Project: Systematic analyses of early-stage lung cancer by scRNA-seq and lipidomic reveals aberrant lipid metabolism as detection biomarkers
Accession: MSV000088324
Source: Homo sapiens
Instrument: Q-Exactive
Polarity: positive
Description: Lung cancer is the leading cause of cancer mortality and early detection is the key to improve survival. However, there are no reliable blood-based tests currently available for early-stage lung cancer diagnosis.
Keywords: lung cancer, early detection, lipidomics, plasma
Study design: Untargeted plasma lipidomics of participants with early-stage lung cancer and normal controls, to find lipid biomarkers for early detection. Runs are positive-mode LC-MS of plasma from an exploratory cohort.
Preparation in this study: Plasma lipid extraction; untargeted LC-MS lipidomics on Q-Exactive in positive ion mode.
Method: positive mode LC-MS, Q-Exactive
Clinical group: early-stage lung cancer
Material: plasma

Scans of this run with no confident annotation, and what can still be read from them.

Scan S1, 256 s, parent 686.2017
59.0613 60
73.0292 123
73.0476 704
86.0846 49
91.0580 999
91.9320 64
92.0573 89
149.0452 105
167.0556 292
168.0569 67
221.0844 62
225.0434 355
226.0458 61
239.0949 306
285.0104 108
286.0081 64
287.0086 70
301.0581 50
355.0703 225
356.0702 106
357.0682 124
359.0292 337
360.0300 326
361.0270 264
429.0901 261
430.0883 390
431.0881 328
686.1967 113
Likely siloxane background ion.

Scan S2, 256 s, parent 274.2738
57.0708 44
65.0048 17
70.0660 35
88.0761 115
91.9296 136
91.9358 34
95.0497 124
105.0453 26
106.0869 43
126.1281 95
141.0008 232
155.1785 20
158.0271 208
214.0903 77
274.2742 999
Composition C16H36NO2+; not identified further.

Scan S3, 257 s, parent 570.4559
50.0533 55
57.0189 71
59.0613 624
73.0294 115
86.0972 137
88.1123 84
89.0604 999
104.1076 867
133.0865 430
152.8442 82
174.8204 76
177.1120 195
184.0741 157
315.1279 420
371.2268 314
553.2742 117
Best ion formula, uncertain: C29H64NO9+.
Peaks: 73.0294 = C3H5O2+ | 89.0604 = C4H9O2+ | 133.0865 = C6H13O3+ | 177.1120 = C8H17O4+ | 184.0741 = C9H12O4+• | 371.2268 = C16H35O9+

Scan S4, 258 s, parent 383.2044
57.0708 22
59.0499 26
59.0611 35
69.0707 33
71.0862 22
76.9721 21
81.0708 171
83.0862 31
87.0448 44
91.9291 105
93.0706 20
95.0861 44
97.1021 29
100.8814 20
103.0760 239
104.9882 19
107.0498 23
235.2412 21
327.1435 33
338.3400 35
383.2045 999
[M+Na]+ of C18H32O7; best candidate, uncertain: Tributyl citrate, CCCCOC(=O)CC(O)(CC(=O)OCCCC)C(=O)OCCCC. This ion alone may not settle the call.
Peaks: 57.0708 = C4H9+ | 59.0499 = C3H7O+ | 69.0707 = C5H9+ | 71.0862 = C5H11+ | 81.0708 = C6H9+ | 83.0862 = C6H11+ | 87.0448 = C4H7O2+ | 93.0706 = C7H9+ | 95.0861 = C7H11+ | 97.1021 = C7H13+ | 103.0760 = C5H11O2+ | 107.0498 = C7H7O+ | 327.1435 = C14H24NaO7+ (C4H8 lost) | 383.2045 = C18H32NaO7+ precursor

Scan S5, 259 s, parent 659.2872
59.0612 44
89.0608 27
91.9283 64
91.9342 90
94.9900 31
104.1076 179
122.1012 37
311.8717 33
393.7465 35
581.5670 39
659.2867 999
Best ion formula, uncertain: C33H50NaO8P2+. This ion alone may not settle the call.

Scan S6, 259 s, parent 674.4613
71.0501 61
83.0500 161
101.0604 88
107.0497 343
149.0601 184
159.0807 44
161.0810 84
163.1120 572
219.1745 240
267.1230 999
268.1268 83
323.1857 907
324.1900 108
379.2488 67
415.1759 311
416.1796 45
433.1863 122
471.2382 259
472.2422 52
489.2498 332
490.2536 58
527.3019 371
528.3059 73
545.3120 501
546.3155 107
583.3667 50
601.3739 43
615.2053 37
Likely CC(C)(C)c1cc(CCC(=O)OCC(CO)(CO)COC(=O)CCc2cc(C(C)(C)C)c(O)c(C(C)(C)C)c2)cc(C(C)(C)C)c1O (C39H60O8, [M+NH4]+).
Chance of each structure for C39H60O8 [M+NH4]+: CC(C)(C)c1cc(CCC(=O)OCC(CO)(CO)COC(=O)CCc2cc(C(C)(C)C)c(O)c(C(C)(C)C)c2)cc(C(C)(C)C)c1O (76%) | something else (24%)
Peaks: 71.0501 = C4H7O+ | 83.0500 = C5H7O+ | 101.0604 = C5H9O2+ | 107.0497 = C7H7O+ hydroxybenzyl | 149.0601 = C9H9O2+ | 159.0807 = C11H11O+ | 161.0810 = C7H13O4+ | 163.1120 = C11H15O+ | 219.1745 = C15H23O+ (piece *Cc1cc(C(C)(C)C)c(O)c(C(C)(C)C)c1) | 267.1230 = C14H19O5+ | 323.1857 = C18H27O5+ | 379.2488 = C22H35O5+ | 433.1863 = C23H29O8+ | 489.2498 = C27H37O8+ | 545.3120 = C31H45O8+ | 601.3739 = C35H53O8+ (C4H11N lost)

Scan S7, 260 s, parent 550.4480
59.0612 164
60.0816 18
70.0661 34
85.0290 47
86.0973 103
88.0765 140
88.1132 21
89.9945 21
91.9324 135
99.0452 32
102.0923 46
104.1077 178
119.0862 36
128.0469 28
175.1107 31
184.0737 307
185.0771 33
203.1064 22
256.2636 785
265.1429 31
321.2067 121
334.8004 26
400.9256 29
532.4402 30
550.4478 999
Small ions: 104.1077 C5H14NO+, 102.0923 C5H12NO+, 88.0765 C4H10NO+, 86.0973 C5H12N+, 85.0290 C4H5O2+, 59.0612 C2H7N2+. Commonly read as 104.1077 (choline), though other structures fit. No confident formula. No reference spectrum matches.

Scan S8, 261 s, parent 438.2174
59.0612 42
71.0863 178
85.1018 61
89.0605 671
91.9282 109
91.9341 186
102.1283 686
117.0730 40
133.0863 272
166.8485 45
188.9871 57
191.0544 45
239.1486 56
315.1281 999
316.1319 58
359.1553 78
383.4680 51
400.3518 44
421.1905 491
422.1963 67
Composition C21H38Cl2NO4+; not identified further.
Peaks: 71.0863 = C5H11+ | 85.1018 = C6H13+ | 188.9871 = C8H7Cl2O+ | 359.1553 = C19H29Cl2O2+ (C2H9NO2 lost) | 421.1905 = C21H35Cl2O4+ (NH3 lost)

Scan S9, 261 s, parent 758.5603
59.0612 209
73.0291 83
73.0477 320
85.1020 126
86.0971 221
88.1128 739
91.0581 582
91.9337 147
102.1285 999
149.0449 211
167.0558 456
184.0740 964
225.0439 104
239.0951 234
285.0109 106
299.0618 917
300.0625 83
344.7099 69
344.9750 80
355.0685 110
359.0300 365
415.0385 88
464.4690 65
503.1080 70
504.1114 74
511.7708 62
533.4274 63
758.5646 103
Small ions: 102.1285 C6H16N+, 88.1128 C5H14N+, 86.0971 C5H12N+, 85.1020 C6H13+, 73.0291 C3H5O2+, 59.0612 C2H7N2+. No confident formula. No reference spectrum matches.

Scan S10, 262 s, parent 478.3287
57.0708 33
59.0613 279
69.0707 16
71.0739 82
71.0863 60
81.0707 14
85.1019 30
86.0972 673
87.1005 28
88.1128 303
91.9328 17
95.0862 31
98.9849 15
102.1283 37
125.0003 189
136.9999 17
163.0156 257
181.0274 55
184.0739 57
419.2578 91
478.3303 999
Likely the lipid LPC 16:0 (C24H50NO7P, [M+H-H2O]+).
Peaks: 57.0708 = C4H9+ | 71.0863 = C5H11+ | 85.1019 = C6H13+ | 86.0972 = C5H12N+ | 88.1128 = C5H14N+ | 95.0862 = C7H11+ | 102.1283 = C6H16N+ | 125.0003 = C2H6O4P+ | 163.0156 = C5H8O4P+ | 181.0274 = C5H10O5P+ | 184.0739 = C5H15NO4P+ | 419.2578 = C21H40O6P+ (C3H9N lost) | 478.3303 = C24H49NO6P+ precursor

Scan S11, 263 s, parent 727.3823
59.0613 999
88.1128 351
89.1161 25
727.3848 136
Best ion formula, uncertain: C36H61N2O9P2+. This ion alone may not settle the call.
Peaks: 59.0613 = C2H7N2+ | 88.1128 = C5H14N+ | 727.3848 = C36H61N2O9P2+ precursor

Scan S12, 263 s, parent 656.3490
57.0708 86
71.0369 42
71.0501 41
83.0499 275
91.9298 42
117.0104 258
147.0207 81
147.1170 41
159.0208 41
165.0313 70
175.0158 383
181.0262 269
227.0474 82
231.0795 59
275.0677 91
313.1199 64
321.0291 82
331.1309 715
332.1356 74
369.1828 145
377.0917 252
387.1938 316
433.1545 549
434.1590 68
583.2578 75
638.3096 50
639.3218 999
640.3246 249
Precursor loses NH3 to 639.3218. Small ions: 57.0708 C4H9+. No confident formula. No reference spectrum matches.

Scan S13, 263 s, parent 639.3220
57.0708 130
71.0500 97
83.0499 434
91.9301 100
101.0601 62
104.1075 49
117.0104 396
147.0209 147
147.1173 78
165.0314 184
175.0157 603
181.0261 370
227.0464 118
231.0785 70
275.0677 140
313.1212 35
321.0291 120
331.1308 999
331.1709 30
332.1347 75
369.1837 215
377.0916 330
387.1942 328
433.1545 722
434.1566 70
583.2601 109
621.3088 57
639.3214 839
Precursor loses C4H8 to 583.2601. Small ions: 147.1173 C11H15+, 83.0499 C5H7O+, 71.0500 C4H7O+, 57.0708 C4H9+. No confident formula. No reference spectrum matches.

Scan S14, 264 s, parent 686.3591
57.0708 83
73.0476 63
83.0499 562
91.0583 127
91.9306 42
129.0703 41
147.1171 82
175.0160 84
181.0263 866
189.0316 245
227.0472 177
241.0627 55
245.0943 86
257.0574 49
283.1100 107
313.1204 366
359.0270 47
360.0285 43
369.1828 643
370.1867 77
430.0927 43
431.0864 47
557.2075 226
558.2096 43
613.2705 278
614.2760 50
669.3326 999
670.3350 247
C34H58NO9P2+; most likely C34H54O9P2 as [M+NH4]+. No structure assigned.
Peaks: 57.0708 = C4H9+ | 83.0499 = C5H7O+ | 129.0703 = C10H9+ | 147.1171 = C11H15+ | 175.0160 = C6H8O4P+ | 181.0263 = C5H10O5P+ | 189.0316 = C7H10O4P+ | 227.0472 = C10H12O4P+ | 241.0627 = C11H14O4P+ | 245.0943 = C11H18O4P+ | 257.0574 = C11H14O5P+ | 283.1100 = C14H20O4P+ | 313.1204 = C15H22O5P+ | 369.1828 = C19H30O5P+ | 557.2075 = C26H39O9P2+ | 613.2705 = C30H47O9P2+ (C4H11N lost) | 669.3326 = C34H55O9P2+ (NH3 lost)

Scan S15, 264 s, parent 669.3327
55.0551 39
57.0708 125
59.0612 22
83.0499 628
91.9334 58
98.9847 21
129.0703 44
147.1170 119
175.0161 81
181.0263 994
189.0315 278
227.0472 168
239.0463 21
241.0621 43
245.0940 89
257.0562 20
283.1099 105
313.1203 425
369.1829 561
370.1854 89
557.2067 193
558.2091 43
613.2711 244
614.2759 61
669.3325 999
C34H55O9P2+; most likely C34H54O9P2 as [M+H]+. No structure assigned.
Chance of each structure for C34H54O9P2 [M+H]+: COP(=O)(OCC1(CO)COP(=O)(Oc2ccc(C(C)(C)C)cc2C(C)(C)C)OC1)Oc1ccc(C(C)(C)C)cc1C(C)(C)C (in silico) (19%) | something else (81%)
Peaks: 57.0708 = C4H9+ | 83.0499 = C5H7O+ | 129.0703 = C10H9+ | 147.1170 = C11H15+ | 175.0161 = C6H8O4P+ | 181.0263 = C5H10O5P+ | 189.0315 = C7H10O4P+ | 227.0472 = C10H12O4P+ | 241.0621 = C11H14O4P+ | 245.0940 = C11H18O4P+ | 283.1099 = C14H20O4P+ | 313.1203 = C15H22O5P+ | 369.1829 = C19H30O5P+ | 557.2067 = C26H39O9P2+ | 613.2711 = C30H47O9P2+ (C4H8 lost) | 669.3325 = C34H55O9P2+ precursor

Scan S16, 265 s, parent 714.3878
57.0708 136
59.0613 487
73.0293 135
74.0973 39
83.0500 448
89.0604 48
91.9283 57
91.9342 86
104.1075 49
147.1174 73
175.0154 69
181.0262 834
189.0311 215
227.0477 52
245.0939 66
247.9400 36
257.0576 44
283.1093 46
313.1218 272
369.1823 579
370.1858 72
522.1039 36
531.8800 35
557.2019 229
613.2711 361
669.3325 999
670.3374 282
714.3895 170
Precursor loses C2H7N to 669.3325. Small ions: 147.1174 C11H15+, 83.0500 C5H7O+, 73.0293 C3H5O2+, 59.0613 C2H7N2+, 57.0708 C4H9+. No confident formula. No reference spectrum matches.

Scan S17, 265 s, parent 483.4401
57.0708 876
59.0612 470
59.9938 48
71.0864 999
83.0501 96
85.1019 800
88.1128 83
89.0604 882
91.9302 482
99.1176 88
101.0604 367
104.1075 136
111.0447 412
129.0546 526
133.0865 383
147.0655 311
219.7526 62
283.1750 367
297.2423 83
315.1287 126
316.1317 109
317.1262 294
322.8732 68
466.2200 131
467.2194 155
Best ion formula, uncertain: C30H59O4+.
Chance of each structure for C30H58O4 [M+H]+: didodecyl hexanedioate, CCCCCCCCCCCCOC(=O)CCCCC(=O)OCCCCCCCCCCCC (5%) | bis(10-methylundecyl) hexanedioate, CC(C)CCCCCCCCCOC(=O)CCCCC(=O)OCCCCCCCCCC(C)C (5%) | something else (90%)
Peaks: 57.0708 = C4H9+ | 71.0864 = C5H11+ | 83.0501 = C5H7O+ | 85.1019 = C6H13+ | 99.1176 = C7H15+ | 101.0604 = C5H9O2+ | 111.0447 = C6H7O2+ | 129.0546 = C6H9O3+ | 147.0655 = C6H11O4+ | 297.2423 = C18H33O3+

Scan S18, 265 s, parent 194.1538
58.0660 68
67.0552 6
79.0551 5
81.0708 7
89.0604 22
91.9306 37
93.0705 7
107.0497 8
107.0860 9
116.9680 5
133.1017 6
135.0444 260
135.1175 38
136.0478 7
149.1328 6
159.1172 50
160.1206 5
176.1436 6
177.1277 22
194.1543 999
C12H20NO+; most likely C12H19NO as [M+H]+. No structure assigned.

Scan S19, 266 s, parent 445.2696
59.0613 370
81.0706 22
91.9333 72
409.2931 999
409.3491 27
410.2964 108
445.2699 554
Precursor loses HCl to 409.2931. Small ions: 59.0613 C2H7N2+. No confident formula. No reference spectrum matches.
